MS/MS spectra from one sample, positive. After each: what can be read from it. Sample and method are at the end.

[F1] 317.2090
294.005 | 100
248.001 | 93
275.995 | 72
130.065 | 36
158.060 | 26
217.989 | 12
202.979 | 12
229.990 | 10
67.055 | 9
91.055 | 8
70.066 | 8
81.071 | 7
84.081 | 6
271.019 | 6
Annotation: Fragments with one fitting formula: 91.055 C7H7+, 84.081 C5H10N+, 81.071 C6H9+, 70.066 C4H8N+, 67.055 C5H7+. Retention time: 3.5 min.

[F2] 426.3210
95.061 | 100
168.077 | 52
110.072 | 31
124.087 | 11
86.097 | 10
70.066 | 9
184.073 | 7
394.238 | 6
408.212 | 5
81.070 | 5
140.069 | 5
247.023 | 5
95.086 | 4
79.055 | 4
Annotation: Fragments with one fitting formula: 95.061 C5H7N2+, 86.097 C5H12N+, 70.066 C4H8N+. Retention time: 3.5 min.

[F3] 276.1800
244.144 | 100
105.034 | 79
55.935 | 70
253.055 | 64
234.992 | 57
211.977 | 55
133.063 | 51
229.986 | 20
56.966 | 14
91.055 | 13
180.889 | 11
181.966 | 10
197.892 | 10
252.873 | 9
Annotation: Fragments with one fitting formula: 91.055 C7H7+. Retention time: 3.5 min.

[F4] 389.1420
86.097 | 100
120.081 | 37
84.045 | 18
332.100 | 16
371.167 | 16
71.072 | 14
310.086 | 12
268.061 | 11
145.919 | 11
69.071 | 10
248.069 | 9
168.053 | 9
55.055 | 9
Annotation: Fragments with one fitting formula: 120.081 C8H10N+, 86.097 C5H12N+, 84.045 C4H6NO+, 69.071 C5H9+, 55.055 C4H7+. Retention time: 3.5 min.

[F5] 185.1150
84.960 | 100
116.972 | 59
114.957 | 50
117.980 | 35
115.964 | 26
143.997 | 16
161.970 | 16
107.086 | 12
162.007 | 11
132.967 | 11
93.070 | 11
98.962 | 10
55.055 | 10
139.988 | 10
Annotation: Reads as inorganic or metal-containing ion. A better scan would help confirm this. (p = 0.78). Retention time: 3.5 min.

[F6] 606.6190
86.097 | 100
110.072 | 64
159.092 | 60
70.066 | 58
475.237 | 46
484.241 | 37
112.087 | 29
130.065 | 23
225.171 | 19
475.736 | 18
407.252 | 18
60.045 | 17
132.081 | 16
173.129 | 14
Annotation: Fragments with one fitting formula: 132.081 C9H10N+, 86.097 C5H12N+, 70.066 C4H8N+, 60.045 C2H6NO+. Retention time: 3.5 min.

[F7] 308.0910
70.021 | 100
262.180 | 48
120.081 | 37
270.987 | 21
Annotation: Ion formula probably C17H11N5Na+. A better scan would help confirm this. Retention time: 3.5 min.

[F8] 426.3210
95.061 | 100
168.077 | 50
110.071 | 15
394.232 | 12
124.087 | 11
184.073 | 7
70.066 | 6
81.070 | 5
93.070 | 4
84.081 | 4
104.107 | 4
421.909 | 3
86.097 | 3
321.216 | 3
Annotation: Fragments with one fitting formula: 95.061 C5H7N2+, 70.066 C4H8N+. Retention time: 3.5 min.

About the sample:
Organism or sample type: Papio
Acquired on: Q Exactive
Preparation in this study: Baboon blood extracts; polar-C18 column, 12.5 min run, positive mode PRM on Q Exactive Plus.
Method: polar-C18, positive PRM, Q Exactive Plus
Material: blood
Dataset: Massive UTEP BB Pos PRM 04192019
Accession: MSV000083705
